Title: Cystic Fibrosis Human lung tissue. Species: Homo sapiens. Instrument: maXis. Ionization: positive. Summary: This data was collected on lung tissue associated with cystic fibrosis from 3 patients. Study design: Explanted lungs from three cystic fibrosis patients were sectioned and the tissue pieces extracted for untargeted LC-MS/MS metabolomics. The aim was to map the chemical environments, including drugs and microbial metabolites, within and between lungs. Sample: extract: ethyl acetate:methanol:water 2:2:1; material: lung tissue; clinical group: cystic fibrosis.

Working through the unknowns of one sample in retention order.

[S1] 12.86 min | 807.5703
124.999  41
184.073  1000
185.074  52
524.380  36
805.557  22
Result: Likely the lipid PC 38:6 (C46H80NO8P, [M+H]+). The selected precursor is its M+1 isotope peak. (p = 0.86)

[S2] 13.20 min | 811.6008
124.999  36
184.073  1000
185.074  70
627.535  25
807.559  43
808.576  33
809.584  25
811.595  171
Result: A weak lead: PC 38:4, C46H84NO8P, [M+H]+. The selected precursor is its M+1 isotope peak. (p = 0.54)

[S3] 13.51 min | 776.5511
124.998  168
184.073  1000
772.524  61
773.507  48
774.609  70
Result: Best ion formula, uncertain: C41H79NO10P+.

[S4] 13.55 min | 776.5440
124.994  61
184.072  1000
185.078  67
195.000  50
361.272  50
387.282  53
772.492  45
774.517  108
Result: Best ion formula, uncertain: C41H79NO10P+. (p = 0.74).
Peaks:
- 361.272 C23H37O3+

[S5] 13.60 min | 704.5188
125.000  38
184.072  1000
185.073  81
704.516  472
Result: Ion C38H75NO8P+, likely [M+H]+ of C38H74NO8P; structure open. Class: Glycerophospholipids. (p = 0.79)

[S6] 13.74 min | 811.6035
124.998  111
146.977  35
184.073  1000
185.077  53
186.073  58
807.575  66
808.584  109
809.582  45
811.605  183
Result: Likely the lipid PC 38:4 (C46H84NO8P, [M+H]+). The selected precursor is its M+1 isotope peak. (p = 0.87)

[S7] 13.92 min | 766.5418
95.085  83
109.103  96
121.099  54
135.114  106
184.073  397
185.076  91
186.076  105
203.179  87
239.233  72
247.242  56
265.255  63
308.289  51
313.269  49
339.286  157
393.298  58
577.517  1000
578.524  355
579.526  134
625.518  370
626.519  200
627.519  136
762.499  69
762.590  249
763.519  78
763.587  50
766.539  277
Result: Best ion formula, uncertain: C43H77NO8P+. A better scan would help confirm this. (p = 0.79).
Peaks:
- 95.085 C7H11+
- 203.179 C15H23+
- 247.242 C18H31+
- 393.298 C24H41O4+
- 577.517 C37H69O4+
- 625.518 C41H69O4+
- 766.539 C43H77NO8P+ precursor

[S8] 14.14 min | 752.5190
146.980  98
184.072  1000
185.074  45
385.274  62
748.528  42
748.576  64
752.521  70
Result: Ion C42H75NO8P+, likely [M+H]+ of C42H74NO8P; structure open. A better scan would help confirm this. (p = 0.72)

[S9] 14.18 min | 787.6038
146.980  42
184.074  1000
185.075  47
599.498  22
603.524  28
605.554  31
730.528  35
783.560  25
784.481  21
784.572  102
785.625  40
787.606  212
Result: Ion formula C44H85NO8P+; adduct and structure open. Class: Glycerophospholipids. The selected precursor is its M+1 isotope peak. (p = 0.95)

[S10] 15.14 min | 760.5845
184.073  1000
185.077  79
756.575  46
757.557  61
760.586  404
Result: Ion C42H83NO8P+, likely [M+H]+ of C42H82NO8P; structure open. (p = 0.93)

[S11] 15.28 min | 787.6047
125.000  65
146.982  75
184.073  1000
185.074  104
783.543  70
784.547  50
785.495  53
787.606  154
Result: Ion formula C44H85NO8P+; adduct and structure open. The selected precursor is its M+1 isotope peak. (p = 0.91)

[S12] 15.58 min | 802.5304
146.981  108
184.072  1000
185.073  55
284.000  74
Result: Best ion formula, uncertain: C46H77NO8P+. A better scan would help confirm this. (p = 0.67)

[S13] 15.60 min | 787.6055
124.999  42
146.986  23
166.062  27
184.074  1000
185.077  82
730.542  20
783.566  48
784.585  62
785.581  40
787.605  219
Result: Best ion formula, uncertain: C44H85NO8P+. The selected precursor is its M+1 isotope peak. (p = 0.88)

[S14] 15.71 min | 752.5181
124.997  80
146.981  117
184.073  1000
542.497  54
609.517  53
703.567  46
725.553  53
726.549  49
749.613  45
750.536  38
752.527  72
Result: Ion C42H75NO8P+, likely [M+H]+ of C42H74NO8P; structure open. A better scan would help confirm this. (p = 0.74)

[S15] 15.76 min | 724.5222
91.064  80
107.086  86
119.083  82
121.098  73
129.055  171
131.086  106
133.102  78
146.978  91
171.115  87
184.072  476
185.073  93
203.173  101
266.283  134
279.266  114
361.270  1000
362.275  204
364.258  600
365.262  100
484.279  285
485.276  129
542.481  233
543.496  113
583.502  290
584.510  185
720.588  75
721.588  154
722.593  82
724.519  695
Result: Mass differences fit C2H8NO4P to 583.502. Small ions: 131.086 C10H11+, 107.086 C8H11+.
